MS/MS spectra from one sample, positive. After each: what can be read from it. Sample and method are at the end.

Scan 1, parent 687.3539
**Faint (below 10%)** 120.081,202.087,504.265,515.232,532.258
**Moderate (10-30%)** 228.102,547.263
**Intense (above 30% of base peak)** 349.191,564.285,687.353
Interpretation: Tentatively CCC12CC(C(=O)OC)=C3Nc4ccccc4C34CCN(C(c3ccc5c(c3)C36CCN7CC=CC8(CCC3(N5)C(C(=O)OC)C8)C76)C3OC31)C42 or a related isomer (C42H46N4O5, [M+H]+). It comes off at 4.9 min.
Fragment ions: 687.353 C42H47N4O5+ precursor | 564.285 C35H38N3O4+ | 547.263 C40H35O2+ | 532.258 C34H34N3O3+ | 515.232 C34H31N2O3+ | 504.265 C33H34N3O2+ | 349.191 C22H25N2O2+ | 228.102 C14H14NO2+

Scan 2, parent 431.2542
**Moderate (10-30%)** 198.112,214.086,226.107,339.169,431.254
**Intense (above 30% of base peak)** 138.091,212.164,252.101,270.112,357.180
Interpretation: Likely formula C24H34N2O5 ([M+H]+, ion C24H35N2O5+). It comes off at 5.7 min.
Fragment ions: 431.254 C24H35N2O5+ precursor | 357.180 C20H25N2O4+ (loss of C4H10O) | 270.112 C16H16NO3+ | 226.107 C11H16NO4+ | 214.086 C13H12NO2+ | 212.164 C12H22NO2+ | 198.112 C10H16NO3+ | 138.091 C8H12NO+

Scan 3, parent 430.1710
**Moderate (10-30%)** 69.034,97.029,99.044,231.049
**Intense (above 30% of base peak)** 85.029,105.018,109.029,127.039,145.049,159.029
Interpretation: Tentatively C=CCc1ccc(OC2OC(COC(=O)CC(=O)O)C(O)C(O)C2O)c(OC)c1 or a related isomer (C19H24O10, [M+NH4]+). It comes off at 5.4 min.
Fragment ions: 231.049 C9H11O7+ | 159.029 C6H7O5+ | 145.049 C6H9O4+ | 127.039 C6H7O3+ | 109.029 C6H5O2+ | 105.018 C3H5O4+ | 99.044 C5H7O2+ | 97.029 C5H5O2+ | 85.029 C4H5O2+ | 69.034 C4H5O+
Candidates for C19H24O10 [M+NH4]+, with the chance of each: C=CCc1ccc(OC2OC(COC(=O)CC(=O)O)C(O)C(O)C2O)c(OC)c1 (0.26) | other (0.74)

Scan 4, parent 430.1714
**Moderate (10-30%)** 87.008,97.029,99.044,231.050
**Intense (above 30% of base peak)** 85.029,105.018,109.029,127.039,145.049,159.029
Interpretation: Tentatively C=CCc1ccc(OC2OC(COC(=O)CC(=O)O)C(O)C(O)C2O)c(OC)c1 or a related isomer (C19H24O10, [M+NH4]+). It comes off at 5.5 min.
Fragment ions: 231.050 C9H11O7+ | 159.029 C6H7O5+ | 145.049 C6H9O4+ | 127.039 C6H7O3+ | 109.029 C6H5O2+ | 105.018 C3H5O4+ | 99.044 C5H7O2+ | 97.029 C5H5O2+ | 87.008 C3H3O3+ | 85.029 C4H5O2+
Candidates for C19H24O10 [M+NH4]+, with the chance of each: C=CCc1ccc(OC2OC(COC(=O)CC(=O)O)C(O)C(O)C2O)c(OC)c1 (0.26) | other (0.74)

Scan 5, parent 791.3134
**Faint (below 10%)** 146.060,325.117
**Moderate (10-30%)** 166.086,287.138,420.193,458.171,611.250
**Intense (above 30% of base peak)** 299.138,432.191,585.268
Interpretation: Neutral losses: C6H12O6 to 611.250. Low-mass fragments fit 146.060 C9H8NO+. It comes off at 5.5 min.

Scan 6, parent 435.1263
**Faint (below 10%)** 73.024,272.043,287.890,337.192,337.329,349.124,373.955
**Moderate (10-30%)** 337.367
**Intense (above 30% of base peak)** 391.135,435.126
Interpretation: The ion is C19H24NaO10+. A better scan would help confirm this. It comes off at 5.5 min.

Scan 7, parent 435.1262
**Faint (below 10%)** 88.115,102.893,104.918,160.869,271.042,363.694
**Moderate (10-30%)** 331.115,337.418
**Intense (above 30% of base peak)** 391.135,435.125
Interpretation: Likely formula C19H24O10 ([M+Na]+, ion C19H24NaO10+). It comes off at 5.5 min.

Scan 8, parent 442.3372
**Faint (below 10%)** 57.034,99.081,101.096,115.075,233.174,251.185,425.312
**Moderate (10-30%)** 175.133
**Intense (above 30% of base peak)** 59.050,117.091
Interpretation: [M+NH4]+ of C21H44O8, probably PPG (7), CC(O)COC(C)COC(C)COC(C)COC(C)COC(C)COC(C)CO. It comes off at 6.1 min.
Fragment ions: 233.174 C12H25O4+ | 175.133 C9H19O3+ | 117.091 C6H13O2+ | 115.075 C6H11O2+ | 59.050 C3H7O+ | 57.034 C3H5O+
Candidates for C21H44O8 [M+NH4]+, with the chance of each: PPG (7), CC(O)COC(C)COC(C)COC(C)COC(C)COC(C)COC(C)CO (0.86) | CC(O)COCC(C)OCC(C)OCC(C)OCC(C)OCC(C)OCC(C)O (0.03) | other (0.11)

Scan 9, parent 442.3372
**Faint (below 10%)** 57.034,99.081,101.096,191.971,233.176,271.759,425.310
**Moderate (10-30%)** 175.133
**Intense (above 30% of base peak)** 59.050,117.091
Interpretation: [M+NH4]+ of C21H44O8, probably PPG (7), CC(O)COC(C)COC(C)COC(C)COC(C)COC(C)COC(C)CO. It comes off at 6.1 min.
Fragment ions: 233.176 C12H25O4+ | 175.133 C9H19O3+ | 117.091 C6H13O2+ | 101.096 C6H13O+ | 99.081 C6H11O+ | 59.050 C3H7O+ | 57.034 C3H5O+
Candidates for C21H44O8 [M+NH4]+, with the chance of each: PPG (7), CC(O)COC(C)COC(C)COC(C)COC(C)COC(C)COC(C)CO (0.86) | CC(O)COCC(C)OCC(C)OCC(C)OCC(C)OCC(C)OCC(C)O (0.03) | other (0.11)

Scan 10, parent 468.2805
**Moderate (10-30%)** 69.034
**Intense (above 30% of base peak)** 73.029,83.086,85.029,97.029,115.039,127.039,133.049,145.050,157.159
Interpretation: Tentatively CC(C)=CCCC(C)CCOC1OC(COC2OCC(O)C(O)C2O)C(O)C(O)C1O or a related isomer (C21H38O10, [M+NH4]+). It comes off at 5.6 min.
Fragment ions: 157.159 C10H21O+ | 145.050 C6H9O4+ | 133.049 C5H9O4+ | 127.039 C6H7O3+ | 115.039 C5H7O3+ | 97.029 C5H5O2+ | 85.029 C4H5O2+ | 83.086 C6H11+ | 73.029 C3H5O2+ | 69.034 C4H5O+
Candidates for C21H38O10 [M+NH4]+, with the chance of each: CC(C)=CCCC(C)CCOC1OC(COC2OCC(O)C(O)C2O)C(O)C(O)C1O (0.18) | other (0.82)

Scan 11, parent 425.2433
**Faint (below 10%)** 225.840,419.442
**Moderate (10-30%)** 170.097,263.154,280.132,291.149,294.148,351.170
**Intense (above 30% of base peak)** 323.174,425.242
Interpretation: Likely formula C25H32N2O4 ([M+H]+, ion C25H33N2O4+). It comes off at 6.0 min.

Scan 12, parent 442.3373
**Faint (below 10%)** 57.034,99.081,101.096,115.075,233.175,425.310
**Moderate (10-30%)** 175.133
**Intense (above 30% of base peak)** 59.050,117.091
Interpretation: [M+NH4]+ of C21H44O8, probably PPG (7), CC(O)COC(C)COC(C)COC(C)COC(C)COC(C)COC(C)CO. It comes off at 6.1 min.
Fragment ions: 233.175 C12H25O4+ | 175.133 C9H19O3+ | 117.091 C6H13O2+ | 59.050 C3H7O+ | 57.034 C3H5O+
Candidates for C21H44O8 [M+NH4]+, with the chance of each: PPG (7), CC(O)COC(C)COC(C)COC(C)COC(C)COC(C)COC(C)CO (0.86) | CC(O)COCC(C)OCC(C)OCC(C)OCC(C)OCC(C)OCC(C)O (0.03) | other (0.11)

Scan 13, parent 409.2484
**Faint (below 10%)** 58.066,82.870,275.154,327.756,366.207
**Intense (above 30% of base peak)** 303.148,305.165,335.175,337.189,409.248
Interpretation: Ion formula probably C25H33N2O3+. This ion alone may not settle the call. It comes off at 5.9 min.

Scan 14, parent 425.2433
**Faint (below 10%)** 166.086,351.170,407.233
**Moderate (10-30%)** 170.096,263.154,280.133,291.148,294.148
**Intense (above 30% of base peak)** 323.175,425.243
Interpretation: Likely formula C25H32N2O4 ([M+H]+, ion C25H33N2O4+). It comes off at 5.9 min.
Fragment ions: 425.243 C25H33N2O4+ precursor | 407.233 C25H31N2O3+ (loss of H2O) | 351.170 C21H23N2O3+ (loss of C4H10O) | 323.175 C20H23N2O2+ | 294.148 C19H20NO2+ | 291.148 C19H19N2O+ | 280.133 C18H18NO2+ | 263.154 C18H19N2+ | 170.096 C12H12N+ | 166.086 C9H12NO2+

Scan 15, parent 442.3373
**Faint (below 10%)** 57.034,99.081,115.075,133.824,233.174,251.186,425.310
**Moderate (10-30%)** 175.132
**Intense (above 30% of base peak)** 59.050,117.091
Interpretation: [M+NH4]+ of C21H44O8, probably PPG (7), CC(O)COC(C)COC(C)COC(C)COC(C)COC(C)COC(C)CO. It comes off at 6.1 min.
Fragment ions: 425.310 C21H45O8+ (loss of NH3) | 175.132 C9H19O3+ | 117.091 C6H13O2+ | 59.050 C3H7O+ | 57.034 C3H5O+
Candidates for C21H44O8 [M+NH4]+, with the chance of each: PPG (7), CC(O)COC(C)COC(C)COC(C)COC(C)COC(C)COC(C)CO (0.86) | CC(O)COCC(C)OCC(C)OCC(C)OCC(C)OCC(C)OCC(C)O (0.03) | other (0.11)

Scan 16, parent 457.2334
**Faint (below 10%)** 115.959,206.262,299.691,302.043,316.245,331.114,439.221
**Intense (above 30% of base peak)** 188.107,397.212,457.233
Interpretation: [M+H]+ of C25H32N2O6, probably Vindoline, CCC12C=CCN3CCC4(c5ccc(OC)cc5N(C)C4C(O)(C(=O)OC)C1OC(C)=O)C32. Likely class: Plumeran-type alkaloids. It comes off at 5.4 min.
Fragment ions: 457.233 C25H33N2O6+ precursor | 397.212 C23H29N2O4+ (loss of C2H4O2) | 188.107 C12H14NO+
Candidates for C25H32N2O6 [M+H]+, with the chance of each: Vindoline, CCC12C=CCN3CCC4(c5ccc(OC)cc5N(C)C4C(O)(C(=O)OC)C1OC(C)=O)C32 (0.78) | CCC12C=CCN3CCC4(c5cc(C)c(OC)cc5NC4C(O)(C(=O)OC)C1OC(C)=O)C32 (0.07) | other (0.15)

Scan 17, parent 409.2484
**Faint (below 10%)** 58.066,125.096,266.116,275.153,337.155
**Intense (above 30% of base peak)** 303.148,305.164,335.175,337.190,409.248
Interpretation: The ion is C25H33N2O3+. It comes off at 5.8 min.

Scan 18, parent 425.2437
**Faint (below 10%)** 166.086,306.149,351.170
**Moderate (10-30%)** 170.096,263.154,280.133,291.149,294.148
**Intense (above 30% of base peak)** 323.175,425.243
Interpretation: Likely formula C25H32N2O4 ([M+H]+, ion C25H33N2O4+). It comes off at 6.1 min.
Fragment ions: 425.243 C25H33N2O4+ precursor | 351.170 C21H23N2O3+ (loss of C4H10O) | 323.175 C20H23N2O2+ | 294.148 C19H20NO2+ | 291.149 C19H19N2O+ | 280.133 C18H18NO2+ | 263.154 C18H19N2+ | 170.096 C12H12N+ | 166.086 C9H12NO2+

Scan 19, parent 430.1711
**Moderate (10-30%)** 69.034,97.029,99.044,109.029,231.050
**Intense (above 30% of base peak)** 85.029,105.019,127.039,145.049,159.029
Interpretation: Tentatively C=CCc1ccc(OC2OC(COC(=O)CC(=O)O)C(O)C(O)C2O)c(OC)c1 or a related isomer (C19H24O10, [M+NH4]+). It comes off at 5.5 min.
Fragment ions: 231.050 C9H11O7+ | 159.029 C6H7O5+ | 145.049 C6H9O4+ | 127.039 C6H7O3+ | 109.029 C6H5O2+ | 105.019 C3H5O4+ | 99.044 C5H7O2+ | 97.029 C5H5O2+ | 85.029 C4H5O2+ | 69.034 C4H5O+
Candidates for C19H24O10 [M+NH4]+, with the chance of each: C=CCc1ccc(OC2OC(COC(=O)CC(=O)O)C(O)C(O)C2O)c(OC)c1 (0.26) | other (0.74)

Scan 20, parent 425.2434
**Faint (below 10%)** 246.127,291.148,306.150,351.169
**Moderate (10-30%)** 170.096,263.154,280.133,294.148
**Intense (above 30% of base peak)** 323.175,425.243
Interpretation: Likely formula C25H32N2O4 ([M+H]+, ion C25H33N2O4+). It comes off at 6.0 min.
Fragment ions: 425.243 C25H33N2O4+ precursor | 323.175 C20H23N2O2+ | 306.150 C20H20NO2+ | 294.148 C19H20NO2+ | 280.133 C18H18NO2+ | 263.154 C18H19N2+ | 246.127 C18H16N+ | 170.096 C12H12N+

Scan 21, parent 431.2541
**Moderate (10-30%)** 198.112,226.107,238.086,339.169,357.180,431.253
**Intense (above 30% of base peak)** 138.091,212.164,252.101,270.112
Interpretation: Likely formula C24H34N2O5 ([M+H]+, ion C24H35N2O5+). It comes off at 5.7 min.
Fragment ions: 431.253 C24H35N2O5+ precursor | 357.180 C20H25N2O4+ (loss of C4H10O) | 226.107 C11H16NO4+ | 212.164 C12H22NO2+ | 198.112 C10H16NO3+ | 138.091 C8H12NO+

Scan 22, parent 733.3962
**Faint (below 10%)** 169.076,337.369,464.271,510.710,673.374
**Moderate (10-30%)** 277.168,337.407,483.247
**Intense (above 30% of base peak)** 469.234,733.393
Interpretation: The ion is C44H53N4O6+. A better scan would help confirm this. It comes off at 5.3 min.

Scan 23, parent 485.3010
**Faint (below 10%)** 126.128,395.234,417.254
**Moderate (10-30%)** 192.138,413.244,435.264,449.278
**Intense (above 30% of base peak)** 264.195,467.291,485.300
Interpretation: Likely formula C28H40N2O5 ([M+H]+, ion C28H41N2O5+). It comes off at 6.0 min.
Fragment ions: 485.300 C28H41N2O5+ precursor | 467.291 C28H39N2O4+ (loss of H2O) | 435.264 C27H35N2O3+ (loss of CH6O2) | 417.254 C27H33N2O2+ (loss of CH8O3) | 413.244 C24H33N2O4+ (loss of C4H8O) | 264.195 C16H26NO2+ | 192.138 C12H18NO+ | 126.128 C8H16N+

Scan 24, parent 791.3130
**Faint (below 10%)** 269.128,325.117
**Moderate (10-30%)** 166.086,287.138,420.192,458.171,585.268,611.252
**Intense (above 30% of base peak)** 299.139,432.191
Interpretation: Neutral losses: C6H12O6 to 611.252. Low-mass fragments fit 166.086 C9H12NO2+. It comes off at 5.7 min.

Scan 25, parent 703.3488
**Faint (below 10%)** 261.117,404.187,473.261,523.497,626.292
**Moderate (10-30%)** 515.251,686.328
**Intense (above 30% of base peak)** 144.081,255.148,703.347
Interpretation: Likely formula C42H46N4O6 ([M+H]+, ion C42H47N4O6+). A better scan would help confirm this. It comes off at 6.1 min.
Fragment ions: 703.347 C42H47N4O6+ precursor | 626.292 C41H40NO5+ (loss of CH7N3O) | 404.187 C25H26NO4+ | 144.081 C10H10N+
Candidates for C42H46N4O6 [M+H]+, with the chance of each: CCC12C=CCN3CCC4(C(=C(C(=O)OC)C1)Nc1cc(O)c(C5C6OC6C67CCC8(Nc9ccccc9C89CCN5C69)C(C(=O)OC)C7)cc14)C32 (0.07) | Melosuavine E, CCC12C=CCN3CCC4(C(=Nc5cc(O)c(C6C=CC7(CC)CC(C(=O)OC)C8=Nc9c(O)cccc9C89CCN6C79)cc54)C(C(=O)OC)C1)C32 (0.05) | CCC12CC(C(=O)OC)=C3Nc4ccccc4C34CCN(C(c3ccc5c(c3)C36CCN7CC=CC8(CC3(C(=O)OC)C(O)(N5)C8C)C76)C3OC31)C42 (0.03) | other (0.85)

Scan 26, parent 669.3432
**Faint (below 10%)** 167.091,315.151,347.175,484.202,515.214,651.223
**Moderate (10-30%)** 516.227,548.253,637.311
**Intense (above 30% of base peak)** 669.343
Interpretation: Likely formula C42H44N4O4 ([M+H]+, ion C42H45N4O4+). It comes off at 4.8 min.

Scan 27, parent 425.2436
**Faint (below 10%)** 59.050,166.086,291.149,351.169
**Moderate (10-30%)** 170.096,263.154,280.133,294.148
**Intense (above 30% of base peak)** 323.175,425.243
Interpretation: Likely formula C25H32N2O4 ([M+H]+, ion C25H33N2O4+). It comes off at 6.1 min.
Fragment ions: 425.243 C25H33N2O4+ precursor | 323.175 C20H23N2O2+ | 294.148 C19H20NO2+ | 291.149 C19H19N2O+ | 280.133 C18H18NO2+ | 263.154 C18H19N2+ | 170.096 C12H12N+ | 166.086 C9H12NO2+ | 59.050 C3H7O+

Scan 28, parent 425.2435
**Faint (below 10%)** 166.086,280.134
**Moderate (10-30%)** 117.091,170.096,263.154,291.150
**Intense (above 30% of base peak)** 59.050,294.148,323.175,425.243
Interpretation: Likely formula C25H32N2O4 ([M+H]+, ion C25H33N2O4+). It comes off at 6.1 min.
Fragment ions: 425.243 C25H33N2O4+ precursor | 323.175 C20H23N2O2+ | 294.148 C19H20NO2+ | 291.150 C19H19N2O+ | 280.134 C18H18NO2+ | 263.154 C18H19N2+ | 170.096 C12H12N+ | 166.086 C9H12NO2+ | 117.091 C6H13O2+ | 59.050 C3H7O+

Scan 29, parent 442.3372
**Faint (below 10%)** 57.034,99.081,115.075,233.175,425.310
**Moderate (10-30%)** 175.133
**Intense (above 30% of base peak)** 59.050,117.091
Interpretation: [M+NH4]+ of C21H44O8, probably PPG (7), CC(O)COC(C)COC(C)COC(C)COC(C)COC(C)COC(C)CO. It comes off at 6.1 min.
Fragment ions: 233.175 C12H25O4+ | 175.133 C9H19O3+ | 117.091 C6H13O2+ | 115.075 C6H11O2+ | 59.050 C3H7O+ | 57.034 C3H5O+
Candidates for C21H44O8 [M+NH4]+, with the chance of each: PPG (7), CC(O)COC(C)COC(C)COC(C)COC(C)COC(C)COC(C)CO (0.86) | CC(O)COCC(C)OCC(C)OCC(C)OCC(C)OCC(C)OCC(C)O (0.03) | other (0.11)

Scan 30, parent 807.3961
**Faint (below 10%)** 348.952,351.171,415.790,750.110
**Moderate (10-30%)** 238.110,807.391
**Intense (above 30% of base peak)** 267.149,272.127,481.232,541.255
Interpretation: Likely formula C46H54N4O9 ([M+H]+, ion C46H55N4O9+). It comes off at 5.0 min.
Fragment ions: 807.391 C46H55N4O9+ precursor | 541.255 C29H37N2O8+ | 481.232 C24H35NO9+• | 351.171 C21H23N2O3+ | 272.127 C14H16N4O2+• | 267.149 C17H19N2O+ | 238.110 C15H14N2O+•

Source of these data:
Species: Catharanthus
Mass spectrometer: Orbitrap Fusion
Study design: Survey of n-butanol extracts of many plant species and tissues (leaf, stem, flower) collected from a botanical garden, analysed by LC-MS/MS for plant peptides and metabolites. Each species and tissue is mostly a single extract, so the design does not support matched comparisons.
Material: flower
Setting: botanical garden, adult live plants
Dataset: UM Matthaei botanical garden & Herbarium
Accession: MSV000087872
